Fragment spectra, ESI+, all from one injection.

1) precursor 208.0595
84.9598; 33
86.0965; 26
102.9703; 8
110.0713; 6
119.0176; 8
120.0808; 11 C8H10N+
125.9862; 5
128.0230; 11
143.9968; 15
149.0598; 21 C9H9O2+
161.0490; 4
162.0550; 100 C9H8NO2+
163.0587; 11
165.0420; 9
166.0497; 11 C8H8NO3+
170.0925; 7
176.0517; 28
177.0545; 4
182.0447; 6 C8H8NO4+
184.9694; 5
185.0572; 18
190.0502; 6 C10H8NO3+
What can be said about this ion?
Ion C10H10NO4+, likely [M+H]+ of C10H9NO4; structure open. A better scan would help confirm this. RT 88 s.

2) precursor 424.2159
84.0449; 1 C4H6NO+
86.0965; 12 C5H12N+
114.0914; 7 C6H12NO+
120.0816; 1 C8H10N+
123.0538; 1
136.0773; 4
144.0671; 3
162.0782; 4 C7H8N5+
164.1093; 1
183.0750; 2
217.1546; 5 C10H21N2O3+
236.1408; 1
247.1083; 1
263.0613; 2
296.1590; 2
303.1596; 3 C16H21N3O3+•
304.1602; 1
339.1614; 3
380.1525; 1 C14H23N5NaO6+
406.2104; 1
407.2005; 4
424.2162; 100 C17H31N5NaO6+ (precursor)
Annotation?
Best ion formula, uncertain: C17H31N5NaO6+. Another ion of the same compound would help confirm this. RT 74 s.

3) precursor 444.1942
86.0965; 18 C5H12N+
140.0681; 7 C5H11NNaO2+
147.0765; 11 C5H11N2O3+
158.0947; 6 C9H13NNa+
169.0585; 15 C5H10N2NaO3+
186.0875; 7 C7H12N3O3+
195.0378; 18 C6H8N2NaO4+
201.1261; 3
223.0690; 32 C8H12N2NaO4+
237.0890; 3
240.1384; 5 C16H18NO+
260.1648; 4
265.1163; 6 C11H18N2NaO4+
282.1481; 5
299.1755; 4
324.1164; 5 C12H19N3NaO6+
324.1527; 100 C13H23N3NaO5+
325.1560; 16
444.1940; 24 C17H31N3NaO9+ (precursor)
Which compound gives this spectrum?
Ion C17H31N3NaO9+, likely [M+Na]+ of C17H31N3O9; structure open. Another ion of the same compound would help confirm this. RT 65 s.

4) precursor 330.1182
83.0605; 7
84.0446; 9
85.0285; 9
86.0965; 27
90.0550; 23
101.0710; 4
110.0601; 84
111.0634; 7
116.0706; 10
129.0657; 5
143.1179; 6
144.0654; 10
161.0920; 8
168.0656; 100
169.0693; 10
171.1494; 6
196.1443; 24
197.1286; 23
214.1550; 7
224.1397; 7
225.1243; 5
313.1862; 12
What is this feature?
Losses from the precursor: C6H10O5 to 168.0656. Low-mass fragments fit 161.0920 C6H13N2O3+, 144.0654 C6H10NO3+, 129.0657 C5H9N2O2+, 116.0706 C5H10NO2+, 90.0550 C3H8NO2+, 86.0965 C5H12N+, 85.0285 C4H5O2+, 84.0446 C4H6NO+, 83.0605 C4H7N2+. RT 71 s.

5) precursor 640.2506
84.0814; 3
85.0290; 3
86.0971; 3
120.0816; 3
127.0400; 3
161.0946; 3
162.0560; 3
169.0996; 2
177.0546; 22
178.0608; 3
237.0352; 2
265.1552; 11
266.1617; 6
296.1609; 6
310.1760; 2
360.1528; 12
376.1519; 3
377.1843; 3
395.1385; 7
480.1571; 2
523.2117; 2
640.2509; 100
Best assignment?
Low-mass fragments fit 127.0400 C6H7O3+, 120.0816 C8H10N+, 86.0971 C5H12N+, 85.0290 C4H5O2+, 84.0814 C5H10N+. RT 100 s.

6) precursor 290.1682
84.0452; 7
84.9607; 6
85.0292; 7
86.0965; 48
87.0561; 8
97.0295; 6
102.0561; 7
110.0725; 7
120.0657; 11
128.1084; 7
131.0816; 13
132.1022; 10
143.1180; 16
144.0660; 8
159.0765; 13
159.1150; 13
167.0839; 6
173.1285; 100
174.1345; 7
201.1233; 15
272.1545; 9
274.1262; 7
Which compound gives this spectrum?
Low-mass fragments fit 132.1022 C6H14NO2+, 120.0657 C4H10NO3+, 87.0561 C3H7N2O+, 86.0965 C5H12N+, 85.0292 C4H5O2+, 84.0452 C4H6NO+. RT 56 s.

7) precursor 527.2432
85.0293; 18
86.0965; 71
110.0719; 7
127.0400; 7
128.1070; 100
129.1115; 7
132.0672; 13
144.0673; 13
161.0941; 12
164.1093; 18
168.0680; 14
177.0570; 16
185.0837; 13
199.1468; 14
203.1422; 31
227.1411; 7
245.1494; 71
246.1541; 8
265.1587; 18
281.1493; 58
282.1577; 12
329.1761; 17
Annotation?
Low-mass fragments fit 86.0965 C5H12N+, 85.0293 C4H5O2+. RT 95 s.

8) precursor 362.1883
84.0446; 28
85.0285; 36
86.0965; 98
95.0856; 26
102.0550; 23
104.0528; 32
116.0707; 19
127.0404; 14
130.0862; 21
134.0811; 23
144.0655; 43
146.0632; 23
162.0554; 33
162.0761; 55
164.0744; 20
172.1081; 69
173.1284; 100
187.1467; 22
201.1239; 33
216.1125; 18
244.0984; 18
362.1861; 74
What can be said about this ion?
Low-mass fragments fit 144.0655 C6H10NO3+, 134.0811 C5H12NO3+, 116.0707 C5H10NO2+, 102.0550 C4H8NO2+, 95.0856 C7H11+, 86.0965 C5H12N+, 85.0285 C4H5O2+, 84.0446 C4H6NO+. RT 95 s.

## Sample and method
Source: Zea mays with Bacillus subtilis
Instrument: Q-Exactive
Preparation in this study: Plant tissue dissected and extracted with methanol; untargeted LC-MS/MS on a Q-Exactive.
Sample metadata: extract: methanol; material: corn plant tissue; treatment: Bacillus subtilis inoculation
Study: Corn-Bacillus Interaction V
